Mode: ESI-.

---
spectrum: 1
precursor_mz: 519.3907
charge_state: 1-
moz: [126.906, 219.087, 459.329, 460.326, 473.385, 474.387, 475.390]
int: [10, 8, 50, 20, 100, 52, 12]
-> Best ion formula, uncertain: C28H55O8-. This scan alone may not settle the call. tR 586 s.

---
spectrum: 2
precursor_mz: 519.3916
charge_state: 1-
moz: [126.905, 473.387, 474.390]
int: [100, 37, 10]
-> Best ion formula, uncertain: C28H55O8-. Some main peaks are unassigned, so the spectrum may be mixed. tR 562 s.

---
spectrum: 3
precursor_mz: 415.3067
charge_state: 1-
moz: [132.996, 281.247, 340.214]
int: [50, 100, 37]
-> Best ion formula, uncertain: C23H43O6-. This scan alone may not settle the call. tR 560 s.

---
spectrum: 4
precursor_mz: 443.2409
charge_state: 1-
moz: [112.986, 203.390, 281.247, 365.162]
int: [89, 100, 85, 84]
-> Best ion formula, uncertain: C20H40ClO8-. This ion alone may not settle the call. Some main peaks are unassigned, so the spectrum may be mixed. tR 560 s.

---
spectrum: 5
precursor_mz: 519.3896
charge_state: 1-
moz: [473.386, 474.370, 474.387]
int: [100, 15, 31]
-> Ion formula C28H55O8-; adduct and structure open. This scan alone may not settle the call. tR 570 s.
Peak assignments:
473.386 C27H53O6-

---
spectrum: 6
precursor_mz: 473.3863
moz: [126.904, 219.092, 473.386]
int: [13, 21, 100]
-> Best ion formula, uncertain: C27H53O6-. This ion alone may not settle the call. tR 585 s.

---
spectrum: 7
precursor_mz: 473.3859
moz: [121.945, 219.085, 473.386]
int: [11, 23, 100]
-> Best ion formula, uncertain: C27H53O6-. This ion alone may not settle the call. tR 578 s.

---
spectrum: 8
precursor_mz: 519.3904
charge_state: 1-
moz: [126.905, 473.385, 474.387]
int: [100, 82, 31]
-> Best ion formula, uncertain: C28H55O8-. Some main peaks are unassigned, so the spectrum may be mixed. tR 561 s.

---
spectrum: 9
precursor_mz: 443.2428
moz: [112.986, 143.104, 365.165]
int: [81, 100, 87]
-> Best ion formula, uncertain: C26H35O6-. This scan alone may not settle the call. Some main peaks are unassigned, so the spectrum may be mixed. tR 566 s.

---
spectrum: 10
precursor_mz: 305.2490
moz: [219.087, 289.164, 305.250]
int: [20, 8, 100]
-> Best ion formula, uncertain: C20H33O2-. This scan alone may not settle the call. tR 572 s.

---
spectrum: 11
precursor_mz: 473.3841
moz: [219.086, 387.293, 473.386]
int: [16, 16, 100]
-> Best ion formula, uncertain: C27H53O6-. This ion alone may not settle the call. tR 570 s.

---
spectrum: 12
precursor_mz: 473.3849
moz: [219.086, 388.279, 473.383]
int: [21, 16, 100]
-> Best ion formula, uncertain: C27H53O6-. This ion alone may not settle the call. tR 586 s.

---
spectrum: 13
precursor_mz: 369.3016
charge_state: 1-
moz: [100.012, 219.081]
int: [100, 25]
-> Ion formula C22H41O4-; adduct and structure open. This scan alone may not settle the call. Some main peaks are unassigned, so the spectrum may be mixed. tR 589 s.

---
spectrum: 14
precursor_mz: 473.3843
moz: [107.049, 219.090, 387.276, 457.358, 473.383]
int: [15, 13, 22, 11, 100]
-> Best ion formula, uncertain: C27H53O6-. This ion alone may not settle the call. tR 572 s.
Peak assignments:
107.049 C7H7O-
387.276 C21H39O6-
473.383 C27H53O6- (precursor)

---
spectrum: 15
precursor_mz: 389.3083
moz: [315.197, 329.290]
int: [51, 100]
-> Ion formula C25H41O3-; adduct and structure open. This scan alone may not settle the call. Some main peaks are unassigned, so the spectrum may be mixed. tR 566 s.

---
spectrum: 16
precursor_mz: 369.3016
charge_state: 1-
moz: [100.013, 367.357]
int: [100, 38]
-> Ion formula C22H41O4-; adduct and structure open. This scan alone may not settle the call. Some main peaks are unassigned, so the spectrum may be mixed. tR 588 s.

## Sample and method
Species: Asparagopsis taxiformis
MS platform: Bruker timsTOF
Material: gametophyte thalli
Sampling year: 2021
Time: Winter
This injection: sample source: sample; site: Bat galim; fractiontype: F'
Study: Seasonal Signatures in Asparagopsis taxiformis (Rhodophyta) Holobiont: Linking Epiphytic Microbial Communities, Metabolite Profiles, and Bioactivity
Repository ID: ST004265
